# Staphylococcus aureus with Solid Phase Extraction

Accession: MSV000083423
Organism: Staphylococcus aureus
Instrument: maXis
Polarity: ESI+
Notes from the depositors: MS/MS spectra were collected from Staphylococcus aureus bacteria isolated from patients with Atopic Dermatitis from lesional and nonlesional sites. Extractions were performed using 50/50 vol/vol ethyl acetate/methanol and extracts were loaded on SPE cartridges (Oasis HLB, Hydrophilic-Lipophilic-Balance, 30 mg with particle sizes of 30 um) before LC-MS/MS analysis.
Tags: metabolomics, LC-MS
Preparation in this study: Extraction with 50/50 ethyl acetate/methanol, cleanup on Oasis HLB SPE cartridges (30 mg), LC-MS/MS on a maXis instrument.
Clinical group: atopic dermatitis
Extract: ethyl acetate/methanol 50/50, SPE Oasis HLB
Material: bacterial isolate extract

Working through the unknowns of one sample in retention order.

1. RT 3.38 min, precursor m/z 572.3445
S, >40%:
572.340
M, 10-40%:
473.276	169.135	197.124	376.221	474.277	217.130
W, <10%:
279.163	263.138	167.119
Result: [M+H]+ of C30H45N5O6; a weak lead is CC(C)CC(NC(=O)C(Cc1ccccc1)NC(=O)C1CCCN1C(=O)C1CCCN1C(=O)C(N)C(C)C)C(=O)O or something close to it. This scan alone may not settle the call.
Ranked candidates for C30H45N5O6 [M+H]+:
- 27% CC(C)CC(NC(=O)C(Cc1ccccc1)NC(=O)C1CCCN1C(=O)C1CCCN1C(=O)C(N)C(C)C)C(=O)O
- 3% CCC(C)C(NC(=O)C(Cc1ccccc1)NC(=O)C1CCCN1C(=O)C1CCCN1C(=O)C(N)C(C)C)C(=O)O (in silico)
- 70% something else
Fragment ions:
- 572.340 precursor
- 473.276 C25H37N4O5+ loss of C5H9NO
- 279.163 C10H23N4O5+
- 263.138 C14H19N2O3+
- 217.130 C8H17N4O3+
- 197.124 C5H17N4O4+
- 169.135 C9H17N2O+
- 167.119 C9H15N2O+

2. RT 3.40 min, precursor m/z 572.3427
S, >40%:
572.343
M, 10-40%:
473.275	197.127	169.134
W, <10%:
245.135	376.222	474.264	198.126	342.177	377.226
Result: [M+H]+ of C30H45N5O6; a weak lead is CC(C)CC(NC(=O)C(Cc1ccccc1)NC(=O)C1CCCN1C(=O)C1CCCN1C(=O)C(N)C(C)C)C(=O)O or something close to it. Likely class: Polypeptides. This scan alone may not settle the call.
Ranked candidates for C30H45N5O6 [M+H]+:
- 27% CC(C)CC(NC(=O)C(Cc1ccccc1)NC(=O)C1CCCN1C(=O)C1CCCN1C(=O)C(N)C(C)C)C(=O)O
- 3% CCC(C)C(NC(=O)C(Cc1ccccc1)NC(=O)C1CCCN1C(=O)C1CCCN1C(=O)C(N)C(C)C)C(=O)O (in silico)
- 70% something else
Fragment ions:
- 572.343 precursor
- 474.264 C24H36N5O5+ loss of C6H10O
- 473.275 C25H37N4O5+ loss of C5H9NO
- 245.135 C12H21O5+
- 198.126 C14H16N+
- 197.127 C10H17N2O2+
- 169.134 C9H17N2O+

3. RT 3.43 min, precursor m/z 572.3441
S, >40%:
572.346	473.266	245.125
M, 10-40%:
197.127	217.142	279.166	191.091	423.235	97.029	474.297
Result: [M+H]+ of C30H45N5O6; a weak lead is CC(C)CC(NC(=O)C(Cc1ccccc1)NC(=O)C1CCCN1C(=O)C1CCCN1C(=O)C(N)C(C)C)C(=O)O or something close to it. This scan alone may not settle the call.
Ranked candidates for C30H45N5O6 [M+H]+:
- 40% CC(C)CC(NC(=O)C(Cc1ccccc1)NC(=O)C1CCCN1C(=O)C1CCCN1C(=O)C(N)C(C)C)C(=O)O
- 3% CCC(C)C(NC(=O)C(Cc1ccccc1)NC(=O)C1CCCN1C(=O)C1CCCN1C(=O)C(N)C(C)C)C(=O)O (in silico)
- 57% something else
Fragment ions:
- 572.346 precursor
- 474.297 C26H40N3O5+ loss of C4H6N2O
- 473.266 C26H37N2O6+ loss of C4H9N3
- 423.235 C24H31N4O3+
- 279.166 C10H23N4O5+
- 245.125 C9H17N4O4+
- 197.127 C10H17N2O2+
- 97.029 C5H5O2+

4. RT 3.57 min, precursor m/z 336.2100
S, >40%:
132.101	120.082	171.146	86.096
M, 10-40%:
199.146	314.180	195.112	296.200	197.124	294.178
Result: Fragments with one fitting formula: 86.096 C5H12N+. No confident formula. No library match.

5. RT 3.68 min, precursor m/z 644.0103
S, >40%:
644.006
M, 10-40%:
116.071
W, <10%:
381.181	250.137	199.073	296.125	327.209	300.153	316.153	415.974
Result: Fragments with one fitting formula: 116.071 C5H10NO2+. No confident formula. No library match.

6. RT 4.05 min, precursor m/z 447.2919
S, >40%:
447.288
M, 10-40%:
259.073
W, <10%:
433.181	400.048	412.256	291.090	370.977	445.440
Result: Tentative composition C21H44NaO8+. Another ion of the same compound would help confirm this.

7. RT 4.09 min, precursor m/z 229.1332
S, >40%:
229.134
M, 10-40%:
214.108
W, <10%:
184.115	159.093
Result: C14H17N2O+; most likely C14H16N2O as [M+H]+. No structure assigned.
Ranked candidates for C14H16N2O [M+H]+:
- 38% 7-methoxy-1,2,3,4-tetrahydroacridin-9-amine, COc1ccc2nc3c(c(N)c2c1)CCCC3
- 4% 3-amino-6-(2,4-dimethylphenyl)-1-methylpyridin-2-one, Cc1ccc(-c2ccc(N)c(=O)n2C)c(C)c1
- 58% something else
Fragment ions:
- 229.134 precursor
- 159.093 C10H11N2+ loss of C4H6O

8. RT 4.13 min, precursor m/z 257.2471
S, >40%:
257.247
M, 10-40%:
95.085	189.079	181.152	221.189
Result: C16H33O2+; most likely C16H32O2 as [M+H]+. No structure assigned.

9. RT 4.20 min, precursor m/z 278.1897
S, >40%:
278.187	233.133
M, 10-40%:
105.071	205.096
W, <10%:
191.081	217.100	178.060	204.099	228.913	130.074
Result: Composition C20H24N+; not identified further.

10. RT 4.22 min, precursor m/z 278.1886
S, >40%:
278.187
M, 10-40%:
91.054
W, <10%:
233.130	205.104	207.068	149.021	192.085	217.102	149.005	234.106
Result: Composition C20H24N+; not identified further. This scan alone may not settle the call.

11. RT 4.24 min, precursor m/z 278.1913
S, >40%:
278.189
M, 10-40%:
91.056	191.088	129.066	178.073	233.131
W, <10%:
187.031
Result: Composition C20H24N+; not identified further.

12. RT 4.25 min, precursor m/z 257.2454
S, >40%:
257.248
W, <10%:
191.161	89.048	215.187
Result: Tentative composition C16H33O2+. This scan alone may not settle the call.

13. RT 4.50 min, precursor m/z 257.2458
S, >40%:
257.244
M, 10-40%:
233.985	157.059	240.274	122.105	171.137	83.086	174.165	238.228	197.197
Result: Tentative composition C16H33O2+. This scan alone may not settle the call.

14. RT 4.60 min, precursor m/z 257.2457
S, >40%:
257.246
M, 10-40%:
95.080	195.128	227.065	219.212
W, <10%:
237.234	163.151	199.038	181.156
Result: Tentative composition C16H33O2+. This scan alone may not settle the call.

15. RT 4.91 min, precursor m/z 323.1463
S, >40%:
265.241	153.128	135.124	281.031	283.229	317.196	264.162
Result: Tentative composition C15H24NaO6+. This scan alone may not settle the call.

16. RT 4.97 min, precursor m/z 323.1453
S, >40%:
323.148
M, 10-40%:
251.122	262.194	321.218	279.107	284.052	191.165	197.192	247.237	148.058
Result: Tentative composition C15H24NaO6+. This scan alone may not settle the call.

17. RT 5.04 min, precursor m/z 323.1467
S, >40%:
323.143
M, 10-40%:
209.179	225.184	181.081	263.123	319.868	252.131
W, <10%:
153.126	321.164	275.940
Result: Tentative composition C15H24NaO6+. This scan alone may not settle the call.

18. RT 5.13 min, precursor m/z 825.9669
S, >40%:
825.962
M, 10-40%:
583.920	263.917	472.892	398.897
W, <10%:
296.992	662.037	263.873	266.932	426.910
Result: No confident formula. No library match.

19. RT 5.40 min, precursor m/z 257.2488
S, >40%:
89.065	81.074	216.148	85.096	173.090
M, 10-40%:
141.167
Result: Tentative composition C16H33O2+. This scan alone may not settle the call.

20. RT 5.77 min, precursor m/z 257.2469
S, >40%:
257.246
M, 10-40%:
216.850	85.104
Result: Tentative composition C16H33O2+. This scan alone may not settle the call.

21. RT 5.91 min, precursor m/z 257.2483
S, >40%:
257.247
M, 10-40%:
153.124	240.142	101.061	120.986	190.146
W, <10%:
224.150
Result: Tentative composition C16H33O2+. This scan alone may not settle the call.

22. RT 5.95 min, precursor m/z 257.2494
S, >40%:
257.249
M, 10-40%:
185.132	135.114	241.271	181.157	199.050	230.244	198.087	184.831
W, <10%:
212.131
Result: Tentative composition C16H33O2+. This scan alone may not settle the call. Some main peaks are unassigned, so the spectrum may be mixed.

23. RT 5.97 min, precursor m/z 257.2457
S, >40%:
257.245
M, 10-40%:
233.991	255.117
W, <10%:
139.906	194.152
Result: Tentative composition C16H33O2+. This scan alone may not settle the call.

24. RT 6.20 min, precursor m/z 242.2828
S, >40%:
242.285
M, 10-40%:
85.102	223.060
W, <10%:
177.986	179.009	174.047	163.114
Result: Tentative composition C16H36N+.

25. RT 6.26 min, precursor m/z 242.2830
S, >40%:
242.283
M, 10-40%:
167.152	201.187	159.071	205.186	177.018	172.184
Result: Tentative composition C16H36N+.

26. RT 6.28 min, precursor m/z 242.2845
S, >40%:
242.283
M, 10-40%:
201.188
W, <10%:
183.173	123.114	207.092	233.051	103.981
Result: Tentative composition C16H36N+. This scan alone may not settle the call.

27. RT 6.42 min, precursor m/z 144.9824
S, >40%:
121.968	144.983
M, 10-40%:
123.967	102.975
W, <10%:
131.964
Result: Tentative composition C5H2N2NaS+. This scan alone may not settle the call. Some main peaks are unassigned, so the spectrum may be mixed.

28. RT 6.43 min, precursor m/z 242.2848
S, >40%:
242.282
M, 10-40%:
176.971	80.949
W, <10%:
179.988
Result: Tentative composition C16H36N+.

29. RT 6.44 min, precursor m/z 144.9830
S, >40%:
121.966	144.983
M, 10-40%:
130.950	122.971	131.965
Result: Tentative composition C5H2N2NaS+. This scan alone may not settle the call. Some main peaks are unassigned, so the spectrum may be mixed.

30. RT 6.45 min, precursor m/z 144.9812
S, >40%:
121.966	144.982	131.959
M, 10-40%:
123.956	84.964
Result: Tentative composition C2H7ClO3P+. Some main peaks are unassigned, so the spectrum may be mixed.

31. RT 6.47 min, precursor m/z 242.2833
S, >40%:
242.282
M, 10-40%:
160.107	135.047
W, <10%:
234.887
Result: Tentative composition C16H36N+.

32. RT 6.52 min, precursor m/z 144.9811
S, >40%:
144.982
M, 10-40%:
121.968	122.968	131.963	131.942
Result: Tentative composition C2H7ClO3P+.

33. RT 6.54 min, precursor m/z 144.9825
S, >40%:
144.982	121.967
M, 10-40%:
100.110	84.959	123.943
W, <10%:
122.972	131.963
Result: Tentative composition C5H2N2NaS+. Some main peaks are unassigned, so the spectrum may be mixed.

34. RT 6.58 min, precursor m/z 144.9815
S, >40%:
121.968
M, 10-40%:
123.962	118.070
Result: Tentative composition C2H7ClO3P+. Some main peaks are unassigned, so the spectrum may be mixed.
